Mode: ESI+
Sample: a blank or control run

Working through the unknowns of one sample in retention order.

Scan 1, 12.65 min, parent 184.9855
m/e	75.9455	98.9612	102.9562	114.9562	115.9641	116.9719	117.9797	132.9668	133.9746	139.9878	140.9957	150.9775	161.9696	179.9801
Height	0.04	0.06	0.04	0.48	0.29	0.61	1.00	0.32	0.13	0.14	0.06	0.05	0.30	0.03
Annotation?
Reads as inorganic or metal-containing ion.

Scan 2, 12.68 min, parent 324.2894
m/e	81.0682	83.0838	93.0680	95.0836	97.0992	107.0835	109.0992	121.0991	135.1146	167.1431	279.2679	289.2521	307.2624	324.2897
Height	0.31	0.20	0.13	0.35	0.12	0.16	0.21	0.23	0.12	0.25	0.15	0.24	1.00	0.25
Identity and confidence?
Ion formula probably C20H38NO2+. This ion alone may not settle the call.

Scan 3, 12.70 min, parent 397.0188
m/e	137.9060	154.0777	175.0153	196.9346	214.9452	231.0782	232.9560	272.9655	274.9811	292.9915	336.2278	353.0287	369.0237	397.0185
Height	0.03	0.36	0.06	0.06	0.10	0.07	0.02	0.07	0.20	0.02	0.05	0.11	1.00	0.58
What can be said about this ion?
Neutral losses: CO to 369.0237, CO2 to 353.0287. Formula: undetermined. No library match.

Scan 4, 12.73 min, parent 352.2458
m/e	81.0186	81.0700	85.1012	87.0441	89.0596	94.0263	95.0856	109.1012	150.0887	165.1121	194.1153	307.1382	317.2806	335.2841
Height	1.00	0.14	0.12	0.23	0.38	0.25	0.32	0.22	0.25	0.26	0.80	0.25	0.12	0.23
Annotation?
Ion formula probably C18H35NNaO4+.
Peak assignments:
- 194.1153: C9H17NNaO2+
- 165.1121: C7H17O4+
- 150.0887: C7H13NNaO+
- 109.1012: C8H13+
- 95.0856: C7H11+
- 94.0263: C3H5NNaO+
- 87.0441: C4H7O2+
- 85.1012: C6H13+
- 81.0700: C6H9+
- 81.0186: CH5O4+

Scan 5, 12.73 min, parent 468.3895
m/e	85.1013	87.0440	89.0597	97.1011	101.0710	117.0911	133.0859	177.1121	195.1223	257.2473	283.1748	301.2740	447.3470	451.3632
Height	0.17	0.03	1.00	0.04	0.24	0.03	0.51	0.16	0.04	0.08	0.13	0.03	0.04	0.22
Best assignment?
Likely formula C24H50O7 ([M+NH4]+, ion C24H54NO7+). Class: Organooxygen compounds.
Peak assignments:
- 451.3632: C24H51O7+ (NH3 lost)
- 283.1748: C12H27O7+
- 257.2473: C16H33O2+
- 85.1013: C6H13+
Structure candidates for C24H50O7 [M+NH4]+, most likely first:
- Hexaethylene glycol monododecyl ether, CCCCCCCCCCCCOCCOCCOCCOCCOCCOCCO, p=0.38
- CCCCCCCCCCC(C)OCCOCCOCCOCCOCCOCCO (in silico), p=0.05
- something else, p=0.57

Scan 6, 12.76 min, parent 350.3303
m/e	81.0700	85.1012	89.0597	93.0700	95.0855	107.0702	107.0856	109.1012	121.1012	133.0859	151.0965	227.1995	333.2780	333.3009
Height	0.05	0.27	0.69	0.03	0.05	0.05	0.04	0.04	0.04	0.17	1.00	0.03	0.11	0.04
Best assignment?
Formula: undetermined. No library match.

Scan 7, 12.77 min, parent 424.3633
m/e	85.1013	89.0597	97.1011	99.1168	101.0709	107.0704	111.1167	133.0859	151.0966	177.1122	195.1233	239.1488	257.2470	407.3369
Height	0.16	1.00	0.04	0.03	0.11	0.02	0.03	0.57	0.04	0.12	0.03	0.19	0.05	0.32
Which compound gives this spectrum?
[M+NH4]+ of C22H46O6; probably Laureth-5, CCCCCCCCCCCCOCCOCCOCCOCCOCCO or a near isomer. Class: Organooxygen compounds.
Peak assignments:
- 407.3369: C22H47O6+ (NH3 lost)
- 239.1488: C10H23O6+
- 85.1013: C6H13+
Structure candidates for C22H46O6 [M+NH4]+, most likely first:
- Laureth-5, CCCCCCCCCCCCOCCOCCOCCOCCOCCO, p=0.82
- something else, p=0.18

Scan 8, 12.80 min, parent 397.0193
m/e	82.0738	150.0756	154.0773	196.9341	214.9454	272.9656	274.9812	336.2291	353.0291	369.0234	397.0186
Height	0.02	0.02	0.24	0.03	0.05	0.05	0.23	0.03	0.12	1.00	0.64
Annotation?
Neutral losses: CO to 369.0234, CO2 to 353.0291. Formula: undetermined. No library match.

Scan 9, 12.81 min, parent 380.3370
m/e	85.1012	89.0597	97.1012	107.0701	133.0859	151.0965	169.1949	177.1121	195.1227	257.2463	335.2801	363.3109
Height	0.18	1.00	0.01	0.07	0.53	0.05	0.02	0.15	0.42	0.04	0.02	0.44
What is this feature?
[M+NH4]+ of C20H42O5; probably 3,6,9,12-Tetraoxatetracosan-1-ol, CCCCCCCCCCCCOCCOCCOCCOCCO or a near isomer. Class: Organooxygen compounds.
Peak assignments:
- 363.3109: C20H43O5+ (NH3 lost)
- 195.1227: C8H19O5+
- 151.0965: C6H15O4+
- 107.0701: C4H11O3+
- 85.1012: C6H13+
Structure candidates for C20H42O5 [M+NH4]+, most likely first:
- 3,6,9,12-Tetraoxatetracosan-1-ol, CCCCCCCCCCCCOCCOCCOCCOCCO, p=0.83
- 2-[2-[2-[2-(3-methylundecoxy)ethoxy]ethoxy]ethoxy]ethanol, CCCCCCCCC(C)CCOCCOCCOCCOCCO, p=0.06
- something else, p=0.11

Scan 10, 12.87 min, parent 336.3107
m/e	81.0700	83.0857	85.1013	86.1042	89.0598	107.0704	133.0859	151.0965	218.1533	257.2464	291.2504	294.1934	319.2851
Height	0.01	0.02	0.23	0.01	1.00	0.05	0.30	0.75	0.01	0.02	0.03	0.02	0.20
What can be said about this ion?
[M+NH4]+ of C18H38O4; probably Triethylene Glycol Monododecyl Ether, CCCCCCCCCCCCOCCOCCOCCO or a near isomer. Class: Organooxygen compounds.
Peak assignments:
- 319.2851: C18H39O4+ (NH3 lost)
- 151.0965: C6H15O4+
- 107.0704: C4H11O3+
- 85.1013: C6H13+
Structure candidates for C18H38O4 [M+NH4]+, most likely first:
- Triethylene Glycol Monododecyl Ether, CCCCCCCCCCCCOCCOCCOCCO, p=0.72
- 2-[2-[2-(10-methylundecoxy)ethoxy]ethoxy]ethanol, CC(C)CCCCCCCCCOCCOCCOCCO, p=0.06
- 2-[2-[2-(3-methylundecoxy)ethoxy]ethoxy]ethanol, CCCCCCCCC(C)CCOCCOCCOCCO, p=0.05
- 2-[2-[2-(9-methylundecoxy)ethoxy]ethoxy]ethanol, CCC(C)CCCCCCCCOCCOCCOCCO, p=0.04
- 2-[2-[2-(5-methylundecoxy)ethoxy]ethoxy]ethanol, CCCCCCC(C)CCCCOCCOCCOCCO, p=0.03
- something else, p=0.10

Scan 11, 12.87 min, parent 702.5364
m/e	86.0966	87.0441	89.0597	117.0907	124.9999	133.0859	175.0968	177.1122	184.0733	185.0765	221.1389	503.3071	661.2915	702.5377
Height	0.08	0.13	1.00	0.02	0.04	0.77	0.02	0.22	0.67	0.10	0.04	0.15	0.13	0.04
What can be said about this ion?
Formula: undetermined. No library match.

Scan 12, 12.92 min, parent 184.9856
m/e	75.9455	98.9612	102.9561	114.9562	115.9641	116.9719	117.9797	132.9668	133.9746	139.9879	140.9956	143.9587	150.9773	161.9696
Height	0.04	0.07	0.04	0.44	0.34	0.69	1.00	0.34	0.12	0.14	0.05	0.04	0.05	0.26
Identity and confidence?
Reads as inorganic or metal-containing ion.

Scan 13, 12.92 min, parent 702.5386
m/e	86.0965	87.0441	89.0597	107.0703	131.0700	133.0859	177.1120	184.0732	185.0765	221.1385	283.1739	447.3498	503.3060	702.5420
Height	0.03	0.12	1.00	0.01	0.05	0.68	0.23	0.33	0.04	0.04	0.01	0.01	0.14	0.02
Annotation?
Formula: undetermined. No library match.

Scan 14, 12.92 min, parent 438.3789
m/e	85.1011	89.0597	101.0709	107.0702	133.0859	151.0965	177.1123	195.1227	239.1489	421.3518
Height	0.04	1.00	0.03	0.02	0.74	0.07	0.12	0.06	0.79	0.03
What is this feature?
Likely formula C23H48O6 ([M+NH4]+, ion C23H52NO6+). Class: Organooxygen compounds.
Peak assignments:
- 239.1489: C10H23O6+
- 195.1227: C8H19O5+
- 151.0965: C6H15O4+
Structure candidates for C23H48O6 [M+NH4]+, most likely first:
- 2-[2-[2-[2-(2-tridecoxyethoxy)ethoxy]ethoxy]ethoxy]ethanol, CCCCCCCCCCCCCOCCOCCOCCOCCOCCO, p=0.20
- CCCCCCCCCCCC(C)OCCOCCOCCOCCOCCO (in silico), p=0.11
- something else, p=0.69

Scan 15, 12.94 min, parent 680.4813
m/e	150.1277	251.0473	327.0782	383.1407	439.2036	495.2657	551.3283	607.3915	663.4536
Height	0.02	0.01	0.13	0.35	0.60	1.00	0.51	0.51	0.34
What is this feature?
Likely Tris(2,4-di-tert-butylphenyl)phosphate, CC(C)(C)c1ccc(OP(=O)(Oc2ccc(C(C)(C)C)cc2C(C)(C)C)Oc2ccc(C(C)(C)C)cc2C(C)(C)C)c(C(C)(C)C)c1 (C42H63O4P, [M+NH4]+). Class: Organic phosphoric acids and derivatives.
Peak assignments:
- 663.4536: C42H64O4P+ (NH3 lost)
- 607.3915: C38H56O4P+ (C4H11N lost)
- 551.3283: C34H48O4P+
- 495.2657: C30H40O4P+
- 439.2036: C26H32O4P+
- 383.1407: C22H24O4P+
- 327.0782: C18H16O4P+
Structure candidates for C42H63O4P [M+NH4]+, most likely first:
- Tris(2,4-di-tert-butylphenyl)phosphate, CC(C)(C)c1ccc(OP(=O)(Oc2ccc(C(C)(C)C)cc2C(C)(C)C)Oc2ccc(C(C)(C)C)cc2C(C)(C)C)c(C(C)(C)C)c1, p=0.84
- something else, p=0.16
